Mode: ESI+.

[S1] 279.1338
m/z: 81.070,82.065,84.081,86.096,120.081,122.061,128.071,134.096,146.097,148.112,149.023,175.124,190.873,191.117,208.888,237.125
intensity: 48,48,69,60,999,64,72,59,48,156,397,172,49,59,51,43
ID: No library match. Ranked ion formulas (unconfirmed): C14H19N2O4+, score 0.46. Small ions: 148.112 C10H14N+, 128.071 C6H10NO2+, 120.081 C8H10N+, 84.081 C5H10N+. Commonly read as 120.081 (phenylalanine immonium), though other structures fit. The spectrum may be mixed. It comes off at 6.6 min. Energy setting: 32.

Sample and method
Organism: Homo sapiens
Acquired on: Thermo Q Exactive HF-X Orbitrap
Study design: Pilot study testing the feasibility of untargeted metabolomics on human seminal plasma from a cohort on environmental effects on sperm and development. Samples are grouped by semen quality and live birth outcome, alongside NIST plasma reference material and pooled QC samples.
Run details: birth outcome: Live birth; clinical group: normal semen quality; material: seminal plasma; chromatography: Reversed phase; Acquity UPLC HSS T3 C18 (100 x 2.1mm, 1.8um); seminal quality: NSQ
Dataset: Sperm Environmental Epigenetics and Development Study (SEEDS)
